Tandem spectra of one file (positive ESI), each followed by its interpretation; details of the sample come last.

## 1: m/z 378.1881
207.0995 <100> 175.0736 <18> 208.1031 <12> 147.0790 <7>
C20H28NO6+; most likely C20H24O6 as [M+NH4]+. No structure assigned. Confidence 0.76. Observed at 5.7 min.
Chance of each structure for C20H24O6 [M+NH4]+: COc1cc(C2CC(C)c3cc(OC)c(O)c(OC)c32)cc(OC)c1O 18% | COc1cc(C=CC(C)c2cc(OC)c(O)c(OC)c2)cc(OC)c1O 9% | COc1cc(C2CCCc3cc(OC)c(O)c(OC)c32)cc(OC)c1O (in silico) 3% | not listed 70%
Fragment ions: 207.0995 C12H15O3+ (C8H13NO3 lost) | 175.0736 C11H11O2+ | 147.0790 C10H11O+

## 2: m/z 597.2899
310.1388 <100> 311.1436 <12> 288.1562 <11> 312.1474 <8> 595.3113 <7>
Likely Piperanine, O=C(C=CCCc1ccc2c(c1)OCO2)N1CCCCC1 (C17H21NO3, [2M+Na]+). Another ion of the same compound would help confirm this. Confidence 0.79. Observed at 6.0 min.
Fragment ions: 310.1388 C17H21NNaO3+

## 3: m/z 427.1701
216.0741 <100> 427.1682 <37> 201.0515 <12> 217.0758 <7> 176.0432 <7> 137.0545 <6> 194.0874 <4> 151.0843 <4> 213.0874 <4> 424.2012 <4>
C22H28NaO7+; most likely C22H28O7 as [M+Na]+. No structure assigned. Confidence 0.84. Observed at 6.1 min.
Chance of each structure for C22H28O7 [M+Na]+: C=CCc1cc(OC)c(OC(C)C(O)c2cc(OC)c(O)c(OC)c2)c(OC)c1 17% | C=CCc1cc(OC)c(OC(C)C(O)c2cc(O)c(OC)c(OC)c2)c(OC)c1 12% | not listed 71%
Fragment ions: 427.1682 C22H28NaO7+ (precursor) | 201.0515 C10H10NaO3+

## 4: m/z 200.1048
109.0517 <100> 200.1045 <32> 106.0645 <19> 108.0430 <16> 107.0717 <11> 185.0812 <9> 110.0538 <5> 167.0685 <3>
Tentatively 3-(4-methylanilino)phenol, Cc1ccc(Nc2cccc(O)c2)cc1 or a related isomer (C13H13NO, [M+H]+). Confidence 0.50. Observed at 5.6 min.
Fragment ions: 200.1045 C13H14NO+ (precursor) | 108.0430 C6H6NO+ (C7H8 lost) | 106.0645 C7H8N+ (C6H6O lost)

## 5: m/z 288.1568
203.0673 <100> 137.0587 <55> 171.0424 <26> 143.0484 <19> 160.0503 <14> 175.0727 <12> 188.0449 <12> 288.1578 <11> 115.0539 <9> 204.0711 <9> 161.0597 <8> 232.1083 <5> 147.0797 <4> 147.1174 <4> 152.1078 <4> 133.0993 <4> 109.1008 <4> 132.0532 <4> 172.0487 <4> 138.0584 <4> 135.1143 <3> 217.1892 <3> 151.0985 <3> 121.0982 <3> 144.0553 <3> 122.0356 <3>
Ion formula C17H22NO3+; adduct and structure open. Confidence 1.00. Observed at 5.3 min.
Fragment ions: 288.1578 C17H22NO3+ (precursor) | 171.0424 C11H7O2+ (C6H15NO lost) | 161.0597 C10H9O2+ (C7H13NO lost) | 147.1174 C11H15+ (C6H7NO3 lost) | 147.0797 C10H11O+ (C7H11NO2 lost) | 143.0484 C10H7O+ (C7H15NO2 lost) | 137.0587 C8H9O2+ (C9H13NO lost) | 115.0539 C9H7+ (C8H15NO3 lost)

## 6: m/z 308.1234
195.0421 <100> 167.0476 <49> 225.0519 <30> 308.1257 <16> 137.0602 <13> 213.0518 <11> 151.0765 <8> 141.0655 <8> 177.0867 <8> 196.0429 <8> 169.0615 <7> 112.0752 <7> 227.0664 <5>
Likely Piperine, O=C(C=CC=Cc1ccc2c(c1)OCO2)N1CCCCC1 (C17H19NO3, [M+Na]+). Another ion of the same compound would help confirm this. Confidence 0.87. Observed at 6.1 min.
Fragment ions: 308.1257 C17H19NNaO3+ (precursor) | 227.0664 C12H12NaO3+ (C5H7N lost) | 213.0518 C11H10NaO3+ (C6H9N lost) | 177.0867 C9H14NaO2+ (C8H5NO lost) | 169.0615 C10H10NaO+ (C7H9NO2 lost) | 167.0476 C12H7O+ (C5H12NNaO2 lost) | 137.0602 C8H9O2+ (C9H10NNaO lost) | 112.0752 C6H10NO+ (C11H9NaO2 lost)

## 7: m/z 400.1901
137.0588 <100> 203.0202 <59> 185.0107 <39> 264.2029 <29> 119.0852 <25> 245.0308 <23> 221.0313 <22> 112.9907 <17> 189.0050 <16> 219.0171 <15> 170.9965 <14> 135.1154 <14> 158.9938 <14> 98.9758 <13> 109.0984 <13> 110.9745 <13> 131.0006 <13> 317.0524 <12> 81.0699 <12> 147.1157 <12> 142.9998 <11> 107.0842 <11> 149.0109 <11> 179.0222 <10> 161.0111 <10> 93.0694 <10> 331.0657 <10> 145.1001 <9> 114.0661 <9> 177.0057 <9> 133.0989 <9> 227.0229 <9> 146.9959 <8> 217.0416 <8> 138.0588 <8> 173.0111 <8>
Low-mass fragments fit 145.1001 C11H13+, 119.0852 C9H11+, 93.0694 C7H9+, 81.0699 C6H9+. Observed at 5.7 min.

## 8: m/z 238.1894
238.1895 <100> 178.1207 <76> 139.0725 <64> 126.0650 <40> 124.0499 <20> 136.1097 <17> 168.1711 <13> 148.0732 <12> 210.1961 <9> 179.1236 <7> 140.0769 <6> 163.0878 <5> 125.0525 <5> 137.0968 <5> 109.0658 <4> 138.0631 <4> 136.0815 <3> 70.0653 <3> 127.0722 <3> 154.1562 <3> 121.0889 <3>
Mass differences fit CO to 210.1961. Formula candidates: C13H24N3O+ 0.29. Observed at 5.4 min.

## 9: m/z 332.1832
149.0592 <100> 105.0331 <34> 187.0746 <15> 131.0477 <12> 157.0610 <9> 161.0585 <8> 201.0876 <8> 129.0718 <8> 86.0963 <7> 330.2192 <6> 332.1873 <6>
Ion formula C19H26NO4+; adduct and structure open. Likely class: Benzodioxoles. This scan alone may not settle the call. Confidence 0.95. Observed at 5.9 min.
Fragment ions: 332.1873 C19H26NO4+ (precursor) | 187.0746 C12H11O2+ (C7H15NO2 lost) | 161.0585 C10H9O2+ (C9H17NO2 lost) | 149.0592 C9H9O2+ (C10H17NO2 lost) | 131.0477 C9H7O+ | 105.0331 C7H5O+ | 86.0963 C5H12N+

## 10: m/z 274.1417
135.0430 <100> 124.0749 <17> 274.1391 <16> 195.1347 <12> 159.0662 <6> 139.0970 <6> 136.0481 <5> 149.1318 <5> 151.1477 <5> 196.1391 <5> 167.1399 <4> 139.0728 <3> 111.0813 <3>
Tentatively Piperamide-C5:1, O=C(C=CCCc1ccc2c(c1)OCO2)N1CCCC1 (C16H19NO3, [M+H]+). Confidence 0.68. Observed at 5.5 min.
Chance of each structure for C16H19NO3 [M+H]+: Piperamide-C5:1, O=C(C=CCCc1ccc2c(c1)OCO2)N1CCCC1 68% | not listed 32%
Fragment ions: 149.1318 C11H17+ (C5H3NO3 lost) | 135.0430 C8H7O2+ (C8H13NO lost) | 124.0749 C7H10NO+ (C9H10O2 lost)

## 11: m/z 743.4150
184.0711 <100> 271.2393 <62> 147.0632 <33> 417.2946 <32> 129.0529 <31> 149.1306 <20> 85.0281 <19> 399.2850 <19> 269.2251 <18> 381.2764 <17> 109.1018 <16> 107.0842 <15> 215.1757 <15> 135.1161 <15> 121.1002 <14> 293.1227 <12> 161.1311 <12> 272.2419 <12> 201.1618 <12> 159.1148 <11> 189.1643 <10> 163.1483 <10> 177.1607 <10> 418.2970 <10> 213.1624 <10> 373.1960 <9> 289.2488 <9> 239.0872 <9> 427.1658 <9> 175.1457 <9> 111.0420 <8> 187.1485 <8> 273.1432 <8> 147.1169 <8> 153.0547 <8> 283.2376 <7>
Low-mass fragments fit 163.1483 C12H19+, 147.1169 C11H15+, 135.1161 C10H15+, 109.1018 C8H13+, 85.0281 C4H5O2+. Observed at 5.7 min.

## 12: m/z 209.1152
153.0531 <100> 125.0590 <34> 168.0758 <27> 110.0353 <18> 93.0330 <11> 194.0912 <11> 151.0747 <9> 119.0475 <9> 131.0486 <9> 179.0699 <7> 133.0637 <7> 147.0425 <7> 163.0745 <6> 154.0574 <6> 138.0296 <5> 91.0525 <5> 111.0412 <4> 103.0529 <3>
Ion formula C12H17O3+; adduct and structure open. Confidence 1.00. Observed at 5.8 min.
Fragment ions: 179.0699 C10H11O3+ (C2H6 lost) | 163.0745 C10H11O2+ (C2H6O lost) | 153.0531 C8H9O3+ (C4H8 lost) | 151.0747 C9H11O2+ (C3H6O lost) | 147.0425 C9H7O2+ (C3H10O lost) | 133.0637 C9H9O+ (C3H8O2 lost) | 131.0486 C9H7O+ (C3H10O2 lost) | 125.0590 C7H9O2+ (C5H8O lost) | 119.0475 C8H7O+ (C4H10O2 lost) | 93.0330 C6H5O+ (C6H12O2 lost) | 91.0525 C7H7+ (C5H10O3 lost)

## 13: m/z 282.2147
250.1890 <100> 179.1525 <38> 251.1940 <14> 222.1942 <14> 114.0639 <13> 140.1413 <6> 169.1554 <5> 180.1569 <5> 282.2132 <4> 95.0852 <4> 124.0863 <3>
C15H28N3O2+; most likely C15H27N3O2 as [M+H]+. No structure assigned. Confidence 0.82. Observed at 5.3 min.
Fragment ions: 282.2132 C15H28N3O2+ (precursor) | 250.1890 C14H24N3O+ (CH4O lost) | 222.1942 C13H24N3+ (C2H4O2 lost) | 179.1525 C11H19N2+ (C4H9NO2 lost) | 95.0852 C7H11+ (C8H17N3O2 lost)

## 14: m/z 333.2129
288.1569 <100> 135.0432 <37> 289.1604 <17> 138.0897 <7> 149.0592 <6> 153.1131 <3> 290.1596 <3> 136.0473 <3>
Ion formula probably C19H29N2O3+. Confidence 0.73. Observed at 6.0 min.
Fragment ions: 288.1569 C17H22NO3+ (C2H7N lost) | 149.0592 C9H9O2+ (C10H20N2O lost) | 138.0897 C8H12NO+ (C11H17NO2 lost) | 135.0432 C8H7O2+ (C11H22N2O lost)

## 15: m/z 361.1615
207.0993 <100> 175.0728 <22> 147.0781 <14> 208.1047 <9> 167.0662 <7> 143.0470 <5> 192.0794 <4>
Ion formula probably C20H25O6+. Another ion of the same compound would help confirm this. Confidence 0.71. Observed at 5.7 min.
Fragment ions: 207.0993 C12H15O3+ (C8H10O3 lost)

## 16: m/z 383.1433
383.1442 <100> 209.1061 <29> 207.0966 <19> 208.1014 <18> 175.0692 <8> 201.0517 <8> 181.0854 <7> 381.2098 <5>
Ion formula probably C20H24NaO6+. Another ion of the same compound would help confirm this. Observed at 5.7 min.

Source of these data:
Source given for the study: food metagenome
Instrument: maXis
Extract: ethanol
Material: spiced, cooked chicken in chicken biryani
Method: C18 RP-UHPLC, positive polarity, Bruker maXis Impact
Data set: GFOP - Food - Plate5 meat
